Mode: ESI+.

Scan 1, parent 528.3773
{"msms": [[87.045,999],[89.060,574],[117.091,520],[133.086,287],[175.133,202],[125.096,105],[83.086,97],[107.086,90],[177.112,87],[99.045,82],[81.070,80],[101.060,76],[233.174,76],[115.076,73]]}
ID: By mass alone: 125.096 C8H13O+, 117.091 C6H13O2+, 115.076 C6H11O2+, 107.086 C8H11+, 101.060 C5H9O2+, 99.045 C5H7O2+, 89.060 C4H9O2+, 87.045 C4H7O2+, 83.086 C6H11+, 81.070 C6H9+. Often a marker: 89.060 (polyethylene glycol unit); isomers are possible. No formula scored well. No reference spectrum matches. RT = 4.6 min

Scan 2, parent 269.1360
{"msms": [[269.136,999,"precursor"],[81.070,306,"C6H9+"],[95.086,298,"C7H11+"],[93.070,193,"C7H9+"],[109.102,189,"C8H13+"],[251.201,182],[107.086,163,"C8H11+"],[121.101,156,"C9H13+"],[135.117,152,"C10H15+"],[85.065,128,"C5H9O+"],[133.101,127],[125.096,120,"C8H13O+"],[79.055,116,"C6H7+"],[97.065,112,"C6H9O+"]]}
ID: Ion formula probably C12H22NaO5+. RT = 4.6 min

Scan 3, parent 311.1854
{"msms": [[209.117,999,"C12H17O3+"],[237.112,788,"C13H17O4+ loss of C4H10O"],[255.122,162,"C13H19O5+ loss of C4H8"],[210.121,148],[238.115,140],[294.242,96],[153.055,89,"C8H9O3+"],[311.185,80,"precursor"],[293.174,79,"C17H25O4+ loss of H2O"],[95.086,76,"C7H11+"],[109.101,68,"C8H13+"],[293.211,66],[155.107,64,"C9H15O2+"],[81.070,59,"C6H9+"]]}
ID: Ion C17H27O5+, likely [M+H]+ of C17H26O5; structure open. RT = 4.6 min

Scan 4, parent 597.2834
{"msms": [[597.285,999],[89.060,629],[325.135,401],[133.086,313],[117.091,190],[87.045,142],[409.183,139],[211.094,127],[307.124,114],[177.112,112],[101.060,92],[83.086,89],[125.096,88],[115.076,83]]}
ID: By mass alone: 125.096 C8H13O+, 117.091 C6H13O2+, 115.076 C6H11O2+, 101.060 C5H9O2+, 89.060 C4H9O2+, 87.045 C4H7O2+, 83.086 C6H11+. Often a marker: 89.060 (polyethylene glycol unit); isomers are possible. No formula scored well. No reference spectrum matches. RT = 4.6 min

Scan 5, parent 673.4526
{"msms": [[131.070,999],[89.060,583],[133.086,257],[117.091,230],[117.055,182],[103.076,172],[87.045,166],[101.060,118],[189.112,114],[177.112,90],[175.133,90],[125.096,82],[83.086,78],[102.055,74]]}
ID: Formula candidates: C36H65O11+ 0.72. The first would be C36H64O11 as [M+H]+. If C36H65O11+: fragments: 189.112 C9H17O4+, 177.112 C8H17O4+, 175.133 C9H19O3+, 131.070 C6H11O3+, 125.096 C8H13O+, 117.091 C6H13O2+, 117.055 C5H9O3+, 103.076 C5H11O2+, 101.060 C5H9O2+, 89.060 C4H9O2+, 87.045 C4H7O2+, 83.086 C6H11+. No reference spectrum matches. RT = 4.6 min

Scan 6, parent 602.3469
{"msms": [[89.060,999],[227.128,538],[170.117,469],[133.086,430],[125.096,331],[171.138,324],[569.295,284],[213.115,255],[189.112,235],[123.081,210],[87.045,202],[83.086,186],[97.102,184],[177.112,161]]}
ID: By mass alone: 125.096 C8H13O+, 123.081 C8H11O+, 97.102 C7H13+, 89.060 C4H9O2+, 87.045 C4H7O2+, 83.086 C6H11+. Often a marker: 89.060 (polyethylene glycol unit); isomers are possible. Formula candidates: C30H53NO9P+ 0.10. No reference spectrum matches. RT = 4.6 min

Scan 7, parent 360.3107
{"msms": [[324.290,999,"C20H38NO2+ loss of 2 H2O"],[215.055,753],[95.086,432,"C7H11+"],[81.070,337,"C6H9+"],[342.300,284,"C20H40NO3+ loss of H2O"],[121.102,266,"C9H13+"],[325.297,257],[83.086,251,"C6H11+"],[109.101,241,"C8H13+"],[125.096,206,"C8H13O+"],[93.070,205,"C7H9+"],[107.087,185],[97.103,185],[97.066,174]]}
ID: Ion formula probably C20H42NO4+. RT = 4.6 min

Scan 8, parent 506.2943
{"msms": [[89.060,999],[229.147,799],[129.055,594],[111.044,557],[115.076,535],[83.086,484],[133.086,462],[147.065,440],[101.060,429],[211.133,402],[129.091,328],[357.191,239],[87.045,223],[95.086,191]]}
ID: By mass alone: 129.091 C7H13O2+, 129.055 C6H9O3+, 115.076 C6H11O2+, 111.044 C6H7O2+, 101.060 C5H9O2+, 95.086 C7H11+, 89.060 C4H9O2+, 87.045 C4H7O2+, 83.086 C6H11+. Often a marker: 89.060 (polyethylene glycol unit); isomers are possible. Formula candidates: C24H44NO10+ 0.39. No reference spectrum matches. RT = 4.6 min

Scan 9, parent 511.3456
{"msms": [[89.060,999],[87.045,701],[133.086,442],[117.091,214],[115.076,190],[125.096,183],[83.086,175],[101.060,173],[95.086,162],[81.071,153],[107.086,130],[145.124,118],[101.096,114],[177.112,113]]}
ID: By mass alone: 125.096 C8H13O+, 117.091 C6H13O2+, 115.076 C6H11O2+, 107.086 C8H11+, 101.096 C6H13O+, 101.060 C5H9O2+, 95.086 C7H11+, 89.060 C4H9O2+, 87.045 C4H7O2+, 83.086 C6H11+, 81.071 C6H9+. Often a marker: 89.060 (polyethylene glycol unit); isomers are possible. Formula candidates: C25H51O10+ 0.09. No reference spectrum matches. RT = 4.6 min

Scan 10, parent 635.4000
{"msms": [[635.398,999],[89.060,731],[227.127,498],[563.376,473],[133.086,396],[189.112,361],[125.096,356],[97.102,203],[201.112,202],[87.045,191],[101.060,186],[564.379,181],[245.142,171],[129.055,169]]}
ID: By mass alone: 129.055 C6H9O3+, 125.096 C8H13O+, 101.060 C5H9O2+, 97.102 C7H13+, 89.060 C4H9O2+, 87.045 C4H7O2+. Often a marker: 89.060 (polyethylene glycol unit); isomers are possible. No formula scored well. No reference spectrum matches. RT = 4.6 min

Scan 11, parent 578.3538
{"msms": [[227.128,999,"C12H19O4+"],[189.112,904,"C9H17O4+"],[125.096,867,"C8H13O+"],[373.222,608,"C19H33O7+"],[83.086,556,"C6H11+"],[175.096,554,"C8H15O4+"],[97.102,541,"C7H13+"],[355.211,519,"C19H31O6+"],[213.112,513,"C11H17O4+"],[89.060,442,"C4H9O2+"],[525.305,433,"C28H45O9+ loss of 2 H2O + NH3"],[543.316,419,"C28H47O10+ loss of H2O + NH3"],[245.138,398,"C12H21O5+"],[401.216,378,"C20H33O8+"]]}
ID: Ion formula probably C28H52NO11+. RT = 4.7 min

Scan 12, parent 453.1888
{"msms": [[453.188,999,"precursor"],[89.060,100],[109.101,53,"C8H13+"],[133.086,47],[127.112,44,"C8H15O+"],[101.060,40,"C5H9O2+"],[81.070,36,"C6H9+"],[325.136,33],[152.143,32],[107.086,31,"C8H11+"],[95.086,30,"C7H11+"],[83.086,28,"C6H11+"],[87.081,28,"C5H11O+"],[123.117,24,"C9H15+"]]}
ID: Ion formula probably C24H30NaO7+. This ion alone may not settle the call. RT = 4.7 min

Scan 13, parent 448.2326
{"msms": [[133.065,999,"C9H9O+"],[297.133,318,"C15H21O6+"],[134.068,116],[279.123,84,"C15H19O5+"],[129.091,76,"C7H13O2+"],[298.136,62],[83.086,58,"C6H11+"],[89.060,54],[81.034,47,"C5H5O+"],[151.076,42,"C9H11O2+"],[129.055,40,"C6H9O3+"],[111.044,40],[173.081,39],[107.086,31]]}
ID: Ion C24H34NO7+, likely [M+NH4]+ of C24H30O7; structure open. Likely class: Benzene and substituted derivatives. RT = 4.7 min

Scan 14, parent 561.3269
{"msms": [[125.096,999,"C8H13O+"],[189.112,974,"C9H17O4+"],[227.128,962,"C12H19O4+"],[97.102,627,"C7H13+"],[83.086,626,"C6H11+"],[175.096,614,"C8H15O4+"],[213.112,511,"C11H17O4+"],[373.222,450,"C19H33O7+"],[355.211,421,"C19H31O6+"],[561.326,363,"precursor"],[89.060,342,"C4H9O2+"],[111.081,339,"C7H11O+"],[245.138,324,"C12H21O5+"],[525.305,311,"C28H45O9+ loss of 2 H2O"]]}
ID: Ion formula probably C28H49O11+. RT = 4.7 min

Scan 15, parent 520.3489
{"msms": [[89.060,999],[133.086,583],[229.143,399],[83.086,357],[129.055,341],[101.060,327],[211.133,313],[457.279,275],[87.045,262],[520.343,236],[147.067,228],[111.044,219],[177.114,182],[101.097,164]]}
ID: By mass alone: 129.055 C6H9O3+, 111.044 C6H7O2+, 101.097 C6H13O+, 101.060 C5H9O2+, 89.060 C4H9O2+, 87.045 C4H7O2+, 83.086 C6H11+. Often a marker: 89.060 (polyethylene glycol unit); isomers are possible. Formula candidates: C26H50NO9+ 0.47. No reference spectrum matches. RT = 4.7 min

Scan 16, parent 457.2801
{"msms": [[111.044,999,"C6H7O2+"],[129.055,990,"C6H9O3+"],[83.086,798,"C6H11+"],[147.065,701,"C6H11O4+"],[101.060,668,"C5H9O2+"],[211.133,629,"C12H19O3+"],[229.143,515,"C12H21O4+"],[173.081,249,"C8H13O4+"],[155.070,230,"C8H11O3+"],[89.060,225,"C4H9O2+"],[141.091,214,"C8H13O2+"],[401.111,171],[83.050,160,"C5H7O+"],[133.086,142]]}
ID: Ion formula probably C24H41O8+. A better scan would help confirm this. RT = 4.7 min

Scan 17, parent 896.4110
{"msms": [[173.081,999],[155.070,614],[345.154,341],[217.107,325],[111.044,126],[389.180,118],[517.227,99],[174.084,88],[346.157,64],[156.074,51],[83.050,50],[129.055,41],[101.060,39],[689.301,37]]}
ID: By mass alone: 111.044 C6H7O2+, 83.050 C5H7O+. No formula scored well. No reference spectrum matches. RT = 4.7 min

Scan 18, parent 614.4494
{"msms": [[115.076,999,"C6H11O2+"],[117.091,436,"C6H13O2+"],[89.060,305,"C4H9O2+"],[97.065,190,"C6H9O+"],[175.133,158,"C9H19O3+"],[133.086,144],[280.190,83,"C16H26NO3+"],[87.045,81,"C4H7O2+"],[173.081,77,"C8H13O4+"],[116.079,73],[101.060,66,"C5H9O2+"],[233.175,63,"C12H25O4+"],[227.127,60,"C12H19O4+"],[345.155,55]]}
ID: Ion C30H64NO11+, likely [M+NH4]+ of C30H60O11; structure open. A better scan would help confirm this. RT = 4.7 min.
Structure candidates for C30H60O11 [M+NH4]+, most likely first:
CC(O)COC(C)COC(C)COC(C)COC(C)COC(C)COC(C)COC(C)COC(C)COCC1CO1 (in silico), p=10%
something else, p=90%

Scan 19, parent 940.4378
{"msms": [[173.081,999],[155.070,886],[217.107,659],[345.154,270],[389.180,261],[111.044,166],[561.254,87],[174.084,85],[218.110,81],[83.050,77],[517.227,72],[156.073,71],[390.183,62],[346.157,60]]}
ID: By mass alone: 111.044 C6H7O2+, 83.050 C5H7O+. No formula scored well. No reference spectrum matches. RT = 4.7 min

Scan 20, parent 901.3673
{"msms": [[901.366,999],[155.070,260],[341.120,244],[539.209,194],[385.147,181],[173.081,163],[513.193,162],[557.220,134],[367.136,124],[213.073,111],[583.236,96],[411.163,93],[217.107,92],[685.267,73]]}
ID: No formula scored well. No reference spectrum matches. RT = 4.7 min

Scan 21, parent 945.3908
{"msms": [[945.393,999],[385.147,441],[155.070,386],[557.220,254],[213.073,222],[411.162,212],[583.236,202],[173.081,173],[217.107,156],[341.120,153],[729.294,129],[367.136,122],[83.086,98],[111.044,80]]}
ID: By mass alone: 155.070 C8H11O3+, 111.044 C6H7O2+, 83.086 C6H11+. No formula scored well. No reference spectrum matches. RT = 4.7 min

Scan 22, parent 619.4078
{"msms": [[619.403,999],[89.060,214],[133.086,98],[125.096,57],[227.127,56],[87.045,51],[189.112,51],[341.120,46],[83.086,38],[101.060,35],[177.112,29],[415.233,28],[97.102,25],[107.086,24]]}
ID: By mass alone: 125.096 C8H13O+, 107.086 C8H11+, 101.060 C5H9O2+, 97.102 C7H13+, 89.060 C4H9O2+, 87.045 C4H7O2+, 83.086 C6H11+. Often a marker: 89.060 (polyethylene glycol unit); isomers are possible. No formula scored well. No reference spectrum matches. RT = 4.7 min

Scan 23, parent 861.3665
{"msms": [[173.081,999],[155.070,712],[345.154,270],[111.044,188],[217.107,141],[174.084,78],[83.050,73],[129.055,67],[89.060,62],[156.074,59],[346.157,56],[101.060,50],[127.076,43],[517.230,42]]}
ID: By mass alone: 129.055 C6H9O3+, 111.044 C6H7O2+, 101.060 C5H9O2+, 89.060 C4H9O2+, 83.050 C5H7O+. No formula scored well. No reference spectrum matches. RT = 4.7 min

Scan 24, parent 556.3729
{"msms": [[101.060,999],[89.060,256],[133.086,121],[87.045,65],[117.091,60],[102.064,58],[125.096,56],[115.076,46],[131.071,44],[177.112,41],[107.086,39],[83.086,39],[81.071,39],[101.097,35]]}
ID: By mass alone: 125.096 C8H13O+, 117.091 C6H13O2+, 101.060 C5H9O2+, 89.060 C4H9O2+, 87.045 C4H7O2+. Often a marker: 89.060 (polyethylene glycol unit); isomers are possible. No formula scored well. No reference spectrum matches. RT = 4.7 min

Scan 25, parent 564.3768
{"msms": [[125.096,999,"C8H13O+"],[89.060,851,"C4H9O2+"],[387.238,806,"C20H35O7+"],[189.112,792,"C9H17O4+"],[97.102,549,"C7H13+"],[133.086,403],[369.227,347],[83.086,325,"C6H11+"],[359.243,311,"C19H35O6+"],[227.127,281],[529.338,276,"C28H49O9+ loss of H2O + NH3"],[107.086,272,"C8H11+"],[245.138,255,"C12H21O5+"],[143.108,219]]}
ID: Ion formula probably C28H54NO10+. A better scan would help confirm this. RT = 4.7 min

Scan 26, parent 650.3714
{"msms": [[89.060,999,"C4H9O2+"],[227.127,749,"C12H19O4+"],[133.086,534],[189.112,451,"C9H17O4+"],[125.096,440,"C8H13O+"],[87.045,272,"C4H7O2+"],[83.086,265,"C6H11+"],[445.244,226,"C22H37O9+"],[97.102,218,"C7H13+"],[101.060,188,"C5H9O2+"],[415.232,184,"C21H35O8+"],[427.231,175,"C22H35O8+"],[177.112,161,"C8H17O4+"],[397.222,157,"C21H33O7+"]]}
ID: Ion formula probably C31H56NO13+. A better scan would help confirm this. RT = 4.7 min

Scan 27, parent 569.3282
{"msms": [[101.060,999,"C5H9O2+"],[569.330,545,"precursor"],[89.060,322,"C4H9O2+"],[133.086,177],[125.096,131,"C8H13O+"],[97.102,113,"C7H13+"],[83.086,111,"C6H11+"],[409.220,104,"C20H34NaO7+"],[227.127,100,"C12H19O4+"],[189.112,86,"C9H17O4+"],[87.045,82,"C4H7O2+"],[381.225,70,"C19H34NaO6+"],[153.091,66,"C9H13O2+"],[107.086,63,"C8H11+"]]}
ID: Ion C28H50NaO10+, likely [M+Na]+ of C28H50O10; structure open. This ion alone may not settle the call. RT = 4.7 min

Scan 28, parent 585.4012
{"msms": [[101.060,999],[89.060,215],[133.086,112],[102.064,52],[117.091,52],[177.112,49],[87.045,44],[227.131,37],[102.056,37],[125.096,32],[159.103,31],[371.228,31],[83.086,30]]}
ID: By mass alone: 117.091 C6H13O2+, 101.060 C5H9O2+, 89.060 C4H9O2+. Often a marker: 89.060 (polyethylene glycol unit); isomers are possible. Formula candidates: C32H57O9+ 0.14. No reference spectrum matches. RT = 4.7 min

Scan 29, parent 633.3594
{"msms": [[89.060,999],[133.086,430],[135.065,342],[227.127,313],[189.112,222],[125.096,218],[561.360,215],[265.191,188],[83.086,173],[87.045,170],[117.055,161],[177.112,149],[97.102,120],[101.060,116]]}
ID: By mass alone: 125.096 C8H13O+, 117.055 C5H9O3+, 101.060 C5H9O2+, 97.102 C7H13+, 89.060 C4H9O2+, 87.045 C4H7O2+, 83.086 C6H11+. Often a marker: 89.060 (polyethylene glycol unit); isomers are possible. Formula candidates: C30H53N2O12+ 0.16. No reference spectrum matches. RT = 4.7 min

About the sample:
Organism or sample type: Homo sapiens
Mass spectrometer: Q Exactive
Preparation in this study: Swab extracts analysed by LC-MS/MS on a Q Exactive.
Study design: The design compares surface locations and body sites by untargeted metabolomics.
Area: left
Material: skin swab
Study: MS Human habitat Group 3
